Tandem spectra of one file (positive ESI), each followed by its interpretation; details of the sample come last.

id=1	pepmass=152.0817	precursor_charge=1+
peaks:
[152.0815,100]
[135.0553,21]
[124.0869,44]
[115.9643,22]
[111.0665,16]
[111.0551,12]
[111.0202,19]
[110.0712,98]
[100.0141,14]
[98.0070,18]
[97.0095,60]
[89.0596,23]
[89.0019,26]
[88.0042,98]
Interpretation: Best ion formula, uncertain: C7H10N3O+. Eluted at 364 s.

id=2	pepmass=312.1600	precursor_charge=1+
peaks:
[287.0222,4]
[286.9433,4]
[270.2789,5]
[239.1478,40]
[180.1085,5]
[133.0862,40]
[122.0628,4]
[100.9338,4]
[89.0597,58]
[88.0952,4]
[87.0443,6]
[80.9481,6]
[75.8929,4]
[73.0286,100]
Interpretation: By mass alone: 133.0862 C6H13O3+, 89.0597 C4H9O2+, 87.0443 C4H7O2+, 73.0286 C3H5O2+. Commonly read as 133.0862 (polyethylene glycol unit), 89.0597 (polyethylene glycol unit), though other structures fit. No confident formula. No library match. Eluted at 361 s.

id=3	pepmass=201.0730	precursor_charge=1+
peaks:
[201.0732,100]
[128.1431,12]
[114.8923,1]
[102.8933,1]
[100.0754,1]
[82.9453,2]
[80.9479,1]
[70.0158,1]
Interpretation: Best ion formula, uncertain: C7H14NaO5+. This ion alone may not settle the call. Eluted at 357 s.

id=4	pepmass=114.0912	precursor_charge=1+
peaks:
[114.0913,100] [C6H12NO+ precursor]
[96.0808,10] [C6H10N+ loss of H2O]
[83.0605,5]
[73.0762,33]
[72.0810,21] [C4H10N+ loss of C2H2O]
[72.0447,5] [C3H6NO+ loss of C3H6]
[71.0858,6] [C5H11+ loss of HNCO]
[70.0653,5] [C4H8N+ loss of C2H4O]
[69.0449,6]
[67.0294,5]
[59.0608,19]
[58.0655,36] [C3H8N+ loss of C3H4O]
[56.0499,9] [C3H6N+ loss of C3H6O]
[55.0546,5] [C4H7+ loss of C2H5NO]
Interpretation: Likely formula C6H11NO ([M+H]+, ion C6H12NO+). Eluted at 360 s.
Candidates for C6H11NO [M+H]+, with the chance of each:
- Caprolactam, OC1=NCCCCC1: 0.22
- 3-iminohexan-2-one, CCCC(=N)C(C)=O: 0.07
- 4-iminohexan-2-one, CCC(=N)CC(C)=O: 0.04
- something else: 0.67

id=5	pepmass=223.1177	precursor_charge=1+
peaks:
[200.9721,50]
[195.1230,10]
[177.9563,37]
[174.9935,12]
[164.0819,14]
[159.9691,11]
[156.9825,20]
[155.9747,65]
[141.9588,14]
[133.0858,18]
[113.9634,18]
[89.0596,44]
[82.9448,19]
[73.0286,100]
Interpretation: Likely formula C9H18O6 ([M+H]+, ion C9H19O6+). Some main peaks are unassigned, so the spectrum may be mixed. Eluted at 357 s.

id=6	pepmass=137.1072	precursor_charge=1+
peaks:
[137.1073,100] [C8H13N2+ precursor]
[121.0763,1] [C7H9N2+ loss of CH4]
[119.0602,3]
[111.0552,9]
[110.0711,3]
[109.0760,6] [C6H9N2+ loss of C2H4]
[97.0760,4] [C5H9N2+ loss of C3H4]
[96.0807,5] [C6H10N+ loss of C2H3N]
[96.0683,1]
[96.0557,3]
[96.0443,1]
[95.0604,7] [C5H7N2+ loss of C3H6]
[70.0290,1]
[56.0499,4] [C3H6N+ loss of C5H7N]
Interpretation: Composition C8H13N2+; not identified further. Eluted at 359 s.

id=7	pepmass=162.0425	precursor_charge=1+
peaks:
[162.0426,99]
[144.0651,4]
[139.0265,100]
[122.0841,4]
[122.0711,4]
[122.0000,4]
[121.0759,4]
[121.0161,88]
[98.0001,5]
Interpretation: Likely calcium adduct ion: CaC2H10N4O2+. Eluted at 357 s.

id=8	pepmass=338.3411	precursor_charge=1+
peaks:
[338.3413,100] [C22H44NO+ precursor]
[321.3149,44] [C22H41O+ loss of NH3]
[303.3041,45] [C22H39+ loss of H2O + NH3]
[135.1168,35] [C10H15+]
[121.1011,34] [C9H13+]
[111.1167,40] [C8H15+]
[109.1010,40] [C8H13+]
[97.1011,86] [C7H13+]
[95.0855,55] [C7H11+]
[83.0856,96] [C6H11+]
[81.0699,46] [C6H9+]
[71.0858,44] [C5H11+]
[69.0702,86] [C5H9+]
[57.0703,72] [C4H9+]
Interpretation: Likely formula C22H43NO ([M+H]+, ion C22H44NO+). Likely class: Fatty Acyls. Eluted at 367 s.

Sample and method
Acquired on: Q Exactive
Study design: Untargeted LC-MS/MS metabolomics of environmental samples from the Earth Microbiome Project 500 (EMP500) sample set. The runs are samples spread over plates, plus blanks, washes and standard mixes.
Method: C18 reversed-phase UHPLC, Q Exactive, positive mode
Run type: blank
Data set: EMP 500 Metabolomics
